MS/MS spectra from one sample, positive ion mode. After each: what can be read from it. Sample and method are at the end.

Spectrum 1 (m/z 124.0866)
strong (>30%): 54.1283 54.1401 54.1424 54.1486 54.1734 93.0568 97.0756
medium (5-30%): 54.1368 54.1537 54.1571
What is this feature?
Ion formula C6H10N3+; adduct and structure open. This scan alone may not settle the call. Much of the strong signal is not assigned to this ion. It comes off at 1.0 min.

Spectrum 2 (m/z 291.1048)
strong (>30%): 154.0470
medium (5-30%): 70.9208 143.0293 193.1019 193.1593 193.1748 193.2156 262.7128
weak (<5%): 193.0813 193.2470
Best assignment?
[M+Na]+ of C11H16N4O4; best candidate, uncertain: N-Acetyl-L-carnosine, CC(=O)NCCC(=O)NC(Cc1cnc[nH]1)C(=O)O. Another ion of the same compound would help confirm this. Estimated probability 0.54. It comes off at 1.2 min.
Peak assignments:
154.0470 = C5H9NNaO3+

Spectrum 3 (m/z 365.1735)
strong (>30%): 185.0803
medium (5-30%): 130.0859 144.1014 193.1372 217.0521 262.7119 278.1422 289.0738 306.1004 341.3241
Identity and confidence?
Ranked ion formulas (unconfirmed): C15H29N2O6S+, score 0.36. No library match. It comes off at 1.3 min.

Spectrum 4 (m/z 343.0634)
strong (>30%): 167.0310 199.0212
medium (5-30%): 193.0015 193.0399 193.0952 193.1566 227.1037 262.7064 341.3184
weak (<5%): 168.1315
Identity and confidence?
Best ion formula, uncertain: C12H16NaO10+. Estimated probability 0.88. It comes off at 1.8 min.
Peak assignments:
199.0212 = C6H8NaO6+
167.0310 = C6H8NaO4+

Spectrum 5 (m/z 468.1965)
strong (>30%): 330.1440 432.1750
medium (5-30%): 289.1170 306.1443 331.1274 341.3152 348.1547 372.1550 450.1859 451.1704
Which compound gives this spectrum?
Neutral losses: H2O to 450.1859, 2 H2O to 432.1750. Ranked ion formulas (unconfirmed): C21H30N3O9+, score 0.78. Top candidate: [M+H]+ of C21H29N3O9. If C21H30N3O9+: assigned ions: 451.1704 C21H27N2O9+, 450.1859 C21H28N3O8+, 432.1750 C21H26N3O7+, 372.1550 C19H22N3O5+, 348.1547 C17H22N3O5+, 331.1274 C17H19N2O5+, 330.1440 C17H20N3O4+, 306.1443 C15H20N3O4+, 289.1170 C15H17N2O4+. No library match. It comes off at 1.8 min.

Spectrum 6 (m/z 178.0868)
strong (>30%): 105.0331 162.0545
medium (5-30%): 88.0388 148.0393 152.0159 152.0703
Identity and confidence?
No formula scored well. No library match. It comes off at 2.0 min.

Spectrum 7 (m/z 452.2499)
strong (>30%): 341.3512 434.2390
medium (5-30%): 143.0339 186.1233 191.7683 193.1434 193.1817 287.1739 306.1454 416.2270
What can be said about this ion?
Best ion formula, uncertain: C21H34N5O6+. Estimated probability 0.63. It comes off at 2.3 min.
Peak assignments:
434.2390 = C21H32N5O5+ loss of H2O
416.2270 = C21H30N5O4+ loss of 2 H2O
306.1454 = C17H22O5+•
287.1739 = C17H23N2O2+
186.1233 = C8H16N3O2+
143.0339 = C6H7O4+

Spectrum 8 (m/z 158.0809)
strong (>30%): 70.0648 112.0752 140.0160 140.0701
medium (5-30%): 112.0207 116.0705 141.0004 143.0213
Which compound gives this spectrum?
[M+H]+ of C7H11NO3; best candidate, uncertain: N-acetylproline, CC(=O)N1CCCC1C(=O)O. Estimated probability 0.61. It comes off at 2.7 min.
Peak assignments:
140.0701 = C7H10NO2+ loss of H2O
116.0705 = C5H10NO2+ loss of C2H2O
112.0752 = C6H10NO+ loss of CH2O2
70.0648 = C4H8N+ loss of C3H4O3
Possible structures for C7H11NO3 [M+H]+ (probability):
N-acetylproline, CC(=O)N1CCCC1C(=O)O (61%)
something else (39%)

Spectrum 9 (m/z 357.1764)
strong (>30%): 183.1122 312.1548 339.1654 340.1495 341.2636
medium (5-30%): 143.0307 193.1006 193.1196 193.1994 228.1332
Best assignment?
Best ion formula, uncertain: C15H25N4O6+. Estimated probability 0.89. It comes off at 2.9 min.
Peak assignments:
340.1495 = C15H22N3O6+ loss of NH3
339.1654 = C15H23N4O5+ loss of H2O
312.1548 = C14H22N3O5+ loss of CH3NO
228.1332 = C10H18N3O3+
193.1196 = C10H15N3O+•
183.1122 = C9H15N2O2+

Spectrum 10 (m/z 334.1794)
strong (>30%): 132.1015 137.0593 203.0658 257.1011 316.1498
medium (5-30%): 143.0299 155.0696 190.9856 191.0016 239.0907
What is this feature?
No formula scored well. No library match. It comes off at 3.1 min.

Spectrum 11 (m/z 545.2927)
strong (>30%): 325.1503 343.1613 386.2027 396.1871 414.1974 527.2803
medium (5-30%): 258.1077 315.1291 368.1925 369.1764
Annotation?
Neutral losses: H2O to 527.2803. No formula scored well. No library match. It comes off at 4.7 min.

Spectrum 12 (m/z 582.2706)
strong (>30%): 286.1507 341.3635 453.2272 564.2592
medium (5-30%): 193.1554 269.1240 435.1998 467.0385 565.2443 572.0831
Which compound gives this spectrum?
Neutral losses: NH3 to 565.2443, H2O to 564.2592, C5H7NO3 to 453.2272. No formula scored well. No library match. It comes off at 4.7 min.

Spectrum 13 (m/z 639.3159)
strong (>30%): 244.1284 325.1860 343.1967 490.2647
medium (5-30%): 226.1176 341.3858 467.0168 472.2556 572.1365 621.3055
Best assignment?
C29H47N6O8S+; most likely C29H46N6O8S as [M+H]+. No structure assigned. Estimated probability 0.80. It comes off at 5.0 min.
Peak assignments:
621.3055 = C29H45N6O7S+ loss of H2O
490.2647 = C24H36N5O6+
343.1967 = C15H27N4O5+
244.1284 = C10H18N3O4+
226.1176 = C10H16N3O3+
Possible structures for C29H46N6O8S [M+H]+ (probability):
CCC(C)C(NC(=O)C(CCC(N)=O)NC(=O)C(N)C(C)O)C(=O)NC(CCSC)C(=O)NC(Cc1ccccc1)C(=O)O (32%)
something else (68%)

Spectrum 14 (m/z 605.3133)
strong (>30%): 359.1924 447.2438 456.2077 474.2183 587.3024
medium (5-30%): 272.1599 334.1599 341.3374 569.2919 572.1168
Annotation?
Neutral losses: H2O to 587.3024, 2 H2O to 569.2919. No formula scored well. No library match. It comes off at 5.5 min.

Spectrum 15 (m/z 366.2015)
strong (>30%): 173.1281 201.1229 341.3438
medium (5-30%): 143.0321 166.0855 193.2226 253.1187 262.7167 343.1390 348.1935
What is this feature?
C18H28N3O5+; most likely C18H27N3O5 as [M+H]+. No structure assigned. Estimated probability 0.72. It comes off at 5.6 min.
Peak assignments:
253.1187 = C12H17N2O4+
201.1229 = C9H17N2O3+
173.1281 = C8H17N2O2+
166.0855 = C9H12NO2+
143.0321 = C4H5N3O3+•
Possible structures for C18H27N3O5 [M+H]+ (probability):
Ser-Leu-Phe, CC(C)CC(NC(=O)C(N)CO)C(=O)NC(Cc1ccccc1)C(=O)O (28%)
Ser-Ile-Phe, CCC(C)C(NC(=O)C(N)CO)C(=O)NC(Cc1ccccc1)C(=O)O (12%)
Leu-Ser-Phe, CC(C)CC(N)C(=O)NC(CO)C(=O)NC(Cc1ccccc1)C(=O)O (7%)
Thr-Val-Phe, CC(C)C(NC(=O)C(N)C(C)O)C(=O)NC(Cc1ccccc1)C(=O)O (6%)
Val-Thr-Phe, CC(C)C(N)C(=O)NC(C(=O)NC(Cc1ccccc1)C(=O)O)C(C)O (5%)
something else (42%)

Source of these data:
Species: Homo sapiens
Mass spectrometer: LTQ Orbitrap
Study design: Postprandial urine metabolomics in a randomized, single-blinded, two-arm trial of bilberry (Vaccinium myrtillus) and blueberry (Vaccinium corymbosum) supplements. Urine was collected at baseline and several times after intake to follow metabolite kinetics. The data were used to test feature-based molecular networking with nutrition-specific spectral libraries.
Sample: material: urine; method: positive ionization, DDA, LTQ Orbitrap; treatment: bilberry (Vaccinium myrtillus) supplement; time: 48 h
Data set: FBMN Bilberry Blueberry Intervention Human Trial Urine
Keywords: Metabolomics, Clinical trial, Human Urine, High Resolution LC-MS
